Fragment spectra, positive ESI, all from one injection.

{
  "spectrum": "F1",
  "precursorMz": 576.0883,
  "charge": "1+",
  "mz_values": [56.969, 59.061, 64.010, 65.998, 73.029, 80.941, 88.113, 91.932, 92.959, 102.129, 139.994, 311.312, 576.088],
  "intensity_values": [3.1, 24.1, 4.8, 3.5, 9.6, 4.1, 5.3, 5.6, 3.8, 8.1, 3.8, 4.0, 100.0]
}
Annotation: By mass alone: 102.129 C6H16N+, 88.113 C5H14N+, 73.029 C3H5O2+, 59.061 C2H7N2+. Retention 1064 s.

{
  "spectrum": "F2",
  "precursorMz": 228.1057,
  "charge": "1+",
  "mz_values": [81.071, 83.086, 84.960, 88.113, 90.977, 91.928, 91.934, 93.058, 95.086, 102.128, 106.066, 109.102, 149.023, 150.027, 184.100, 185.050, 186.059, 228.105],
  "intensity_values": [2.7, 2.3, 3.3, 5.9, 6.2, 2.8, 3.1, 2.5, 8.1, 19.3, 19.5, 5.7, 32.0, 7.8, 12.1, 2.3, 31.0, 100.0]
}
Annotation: Ion formula probably C11H18NO2S+. The call may need more than this one scan. Retention 1069 s.

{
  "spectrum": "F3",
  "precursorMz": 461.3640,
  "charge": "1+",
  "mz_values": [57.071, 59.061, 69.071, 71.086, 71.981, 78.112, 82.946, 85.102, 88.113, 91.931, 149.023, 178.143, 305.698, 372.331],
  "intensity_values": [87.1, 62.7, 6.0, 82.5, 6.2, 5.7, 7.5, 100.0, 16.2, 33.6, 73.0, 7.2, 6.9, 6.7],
  "assignment": ["C4H9+", "", "C5H9+", "C5H11+", "", "", "", "C6H13+", "", "", "C8H5O3+", "", "", ""]
}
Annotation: [M+H]+ of C29H48O4; a weak lead is CC(C)CCCCCCCCOC(=O)c1ccccc1C(=O)OCCCCCCCC(C)C or something close to it. Class: Benzene and substituted derivatives. Retention 1069 s.
Structure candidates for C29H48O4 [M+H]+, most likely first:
CC(C)CCCCCCCCOC(=O)c1ccccc1C(=O)OCCCCCCCC(C)C: 8%
1-O-decyl 2-O-undecyl benzene-1,2-dicarboxylate, CCCCCCCCCCCOC(=O)c1ccccc1C(=O)OCCCCCCCCCC: 8%
CC(C)CCCCCCCCCCOC(=O)c1ccccc1C(=O)OCCCCCC(C)C: 5%
1-O-decyl 2-O-(9-methyldecyl) benzene-1,2-dicarboxylate, CCCCCCCCCCOC(=O)c1ccccc1C(=O)OCCCCCCCCC(C)C: 4%
2-O-(8-methylnonyl) 1-O-undecyl benzene-1,2-dicarboxylate, CCCCCCCCCCCOC(=O)c1ccccc1C(=O)OCCCCCCCC(C)C: 3%
not listed: 72%

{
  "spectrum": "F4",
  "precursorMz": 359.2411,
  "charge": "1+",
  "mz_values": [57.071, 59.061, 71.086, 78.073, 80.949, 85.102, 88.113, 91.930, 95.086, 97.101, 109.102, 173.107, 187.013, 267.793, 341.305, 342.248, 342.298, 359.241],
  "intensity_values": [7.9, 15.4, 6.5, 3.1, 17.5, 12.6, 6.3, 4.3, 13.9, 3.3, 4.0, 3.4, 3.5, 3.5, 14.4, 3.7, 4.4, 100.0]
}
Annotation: Ion formula C17H36NaO6+; adduct and structure open. Another ion of the same compound would help confirm this. Retention 1076 s.

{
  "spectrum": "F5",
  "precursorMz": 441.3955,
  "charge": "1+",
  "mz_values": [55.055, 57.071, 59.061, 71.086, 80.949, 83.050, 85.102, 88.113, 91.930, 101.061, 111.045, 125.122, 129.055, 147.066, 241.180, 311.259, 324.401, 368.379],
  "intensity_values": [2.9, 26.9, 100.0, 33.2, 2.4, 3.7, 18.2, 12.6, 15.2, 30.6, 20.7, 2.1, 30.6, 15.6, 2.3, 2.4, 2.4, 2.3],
  "assignment": ["", "C4H9+", "", "C5H11+", "", "", "C6H13+", "", "", "C5H9O2+", "C6H7O2+", "", "C6H9O3+", "C6H11O4+", "", "", "", ""]
}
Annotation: Ion C27H53O4+, likely [M+H]+ of C27H52O4; structure open. Class: Fatty Acyls. Retention 1083 s.
Structure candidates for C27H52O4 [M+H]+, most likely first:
CCCCCCCCCCCCCOC(=O)CCCCC(=O)OCCCCCCCC (in silico): 14%
not listed: 86%

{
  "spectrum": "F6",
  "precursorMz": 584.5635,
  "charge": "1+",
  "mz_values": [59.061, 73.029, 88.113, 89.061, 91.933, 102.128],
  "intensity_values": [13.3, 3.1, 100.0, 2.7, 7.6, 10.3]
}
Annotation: By mass alone: 102.128 C6H16N+, 88.113 C5H14N+, 59.061 C2H7N2+. Tentative formulas, best first: C36H74NO4+ 0.38. Retention 1085 s.

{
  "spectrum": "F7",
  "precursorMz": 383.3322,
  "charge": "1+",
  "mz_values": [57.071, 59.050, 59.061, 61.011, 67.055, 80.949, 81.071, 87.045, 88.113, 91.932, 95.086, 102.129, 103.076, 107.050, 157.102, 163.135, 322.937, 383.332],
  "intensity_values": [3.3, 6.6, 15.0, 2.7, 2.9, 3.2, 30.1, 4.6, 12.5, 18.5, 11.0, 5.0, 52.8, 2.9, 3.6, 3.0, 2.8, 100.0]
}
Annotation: Ion formula probably C27H43O+. The call may need more than this one scan. Retention 1094 s.

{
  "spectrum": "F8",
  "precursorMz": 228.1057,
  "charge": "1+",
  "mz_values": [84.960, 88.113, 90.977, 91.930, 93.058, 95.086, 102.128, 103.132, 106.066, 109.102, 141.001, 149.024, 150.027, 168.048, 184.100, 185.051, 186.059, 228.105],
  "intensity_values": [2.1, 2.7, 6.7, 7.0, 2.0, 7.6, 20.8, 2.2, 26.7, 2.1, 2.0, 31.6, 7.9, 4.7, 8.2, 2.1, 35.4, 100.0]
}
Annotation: Ion formula probably C11H18NO2S+. The call may need more than this one scan. Retention 1096 s.

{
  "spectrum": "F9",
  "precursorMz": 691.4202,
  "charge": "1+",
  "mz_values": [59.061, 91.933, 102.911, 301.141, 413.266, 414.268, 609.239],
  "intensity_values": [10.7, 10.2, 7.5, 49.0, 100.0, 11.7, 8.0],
  "assignment": ["", "", "", "C16H22NaO4+", "C24H38NaO4+", "", ""]
}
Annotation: Ion formula probably C40H60NaO8+. A better scan would help confirm this. Retention 1097 s.
Structure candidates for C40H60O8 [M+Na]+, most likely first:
CCC(C)C(=O)c1c(O)c(CC=C(C)C)c(O)c(C(CCCCC(C)C)c2c(O)c(CC=C(C)C)c(O)c(C(O)C(C)CC)c2O)c1O (in silico): 12%
not listed: 88%

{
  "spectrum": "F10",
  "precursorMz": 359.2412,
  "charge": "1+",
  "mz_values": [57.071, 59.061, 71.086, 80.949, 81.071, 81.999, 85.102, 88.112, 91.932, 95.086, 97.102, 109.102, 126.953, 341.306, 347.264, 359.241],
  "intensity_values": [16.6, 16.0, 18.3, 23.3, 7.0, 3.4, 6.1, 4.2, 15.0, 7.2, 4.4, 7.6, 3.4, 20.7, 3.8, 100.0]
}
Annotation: Ion formula C17H36NaO6+; adduct and structure open. Another ion of the same compound would help confirm this. Retention 1098 s.

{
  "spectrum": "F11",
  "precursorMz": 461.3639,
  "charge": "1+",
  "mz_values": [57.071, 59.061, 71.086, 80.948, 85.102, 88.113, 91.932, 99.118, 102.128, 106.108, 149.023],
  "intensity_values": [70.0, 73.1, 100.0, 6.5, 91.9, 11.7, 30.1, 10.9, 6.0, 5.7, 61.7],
  "assignment": ["C4H9+", "", "C5H11+", "", "C6H13+", "", "", "C7H15+", "", "", "C8H5O3+"]
}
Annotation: [M+H]+ of C29H48O4; a weak lead is CC(C)CCCCCCCCOC(=O)c1ccccc1C(=O)OCCCCCCCC(C)C or something close to it. Class: Benzene and substituted derivatives. Retention 1106 s.
Structure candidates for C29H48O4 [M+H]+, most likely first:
CC(C)CCCCCCCCOC(=O)c1ccccc1C(=O)OCCCCCCCC(C)C: 8%
1-O-decyl 2-O-undecyl benzene-1,2-dicarboxylate, CCCCCCCCCCCOC(=O)c1ccccc1C(=O)OCCCCCCCCCC: 8%
CC(C)CCCCCCCCCCOC(=O)c1ccccc1C(=O)OCCCCCC(C)C: 5%
1-O-decyl 2-O-(9-methyldecyl) benzene-1,2-dicarboxylate, CCCCCCCCCCOC(=O)c1ccccc1C(=O)OCCCCCCCCC(C)C: 4%
2-O-(8-methylnonyl) 1-O-undecyl benzene-1,2-dicarboxylate, CCCCCCCCCCCOC(=O)c1ccccc1C(=O)OCCCCCCCC(C)C: 3%
not listed: 72%

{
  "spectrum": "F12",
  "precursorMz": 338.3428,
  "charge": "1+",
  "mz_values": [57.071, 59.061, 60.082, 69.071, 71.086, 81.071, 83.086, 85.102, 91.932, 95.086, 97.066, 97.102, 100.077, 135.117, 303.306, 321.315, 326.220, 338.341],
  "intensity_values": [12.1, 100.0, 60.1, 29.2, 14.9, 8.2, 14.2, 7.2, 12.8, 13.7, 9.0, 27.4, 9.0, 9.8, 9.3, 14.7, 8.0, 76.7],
  "assignment": ["C4H9+", "", "C3H10N+", "C5H9+", "C5H11+", "C6H9+", "C6H11+", "C6H13+", "", "C7H11+", "C6H9O+", "C7H13+", "C5H10NO+", "C10H15+", "C22H39+ (H2O + NH3 lost)", "C22H41O+ (NH3 lost)", "", "C22H44NO+ precursor"]
}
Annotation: Ion C22H44NO+, likely [M+H]+ of C22H43NO; structure open. Retention 1108 s.

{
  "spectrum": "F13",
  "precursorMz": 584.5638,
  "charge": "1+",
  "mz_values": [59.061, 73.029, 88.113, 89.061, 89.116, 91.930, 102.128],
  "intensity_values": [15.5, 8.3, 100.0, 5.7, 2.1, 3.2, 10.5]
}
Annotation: By mass alone: 102.128 C6H16N+, 89.061 C4H9O2+, 88.113 C5H14N+, 73.029 C3H5O2+, 59.061 C2H7N2+. Tentative formulas, best first: C36H74NO4+ 0.43. Retention 1112 s.

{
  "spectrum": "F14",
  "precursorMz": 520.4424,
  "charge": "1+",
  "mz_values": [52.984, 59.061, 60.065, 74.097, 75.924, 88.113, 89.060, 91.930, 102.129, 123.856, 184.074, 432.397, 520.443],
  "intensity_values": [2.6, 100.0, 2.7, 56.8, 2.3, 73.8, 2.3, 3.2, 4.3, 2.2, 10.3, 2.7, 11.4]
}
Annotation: By mass alone: 88.113 C5H14N+, 74.097 C4H12N+, 59.061 C2H7N2+. Retention 1120 s.

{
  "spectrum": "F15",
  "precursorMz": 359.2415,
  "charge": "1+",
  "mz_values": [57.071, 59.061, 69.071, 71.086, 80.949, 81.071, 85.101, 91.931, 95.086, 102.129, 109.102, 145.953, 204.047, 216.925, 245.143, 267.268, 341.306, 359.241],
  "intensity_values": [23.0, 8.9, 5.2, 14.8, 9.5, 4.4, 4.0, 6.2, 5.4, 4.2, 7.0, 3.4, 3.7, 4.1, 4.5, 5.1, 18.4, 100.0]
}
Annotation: Ion formula C17H36NaO6+; adduct and structure open. Another ion of the same compound would help confirm this. Retention 1122 s.

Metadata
Species: Homo sapiens
Acquired on: Q-Exactive
Preparation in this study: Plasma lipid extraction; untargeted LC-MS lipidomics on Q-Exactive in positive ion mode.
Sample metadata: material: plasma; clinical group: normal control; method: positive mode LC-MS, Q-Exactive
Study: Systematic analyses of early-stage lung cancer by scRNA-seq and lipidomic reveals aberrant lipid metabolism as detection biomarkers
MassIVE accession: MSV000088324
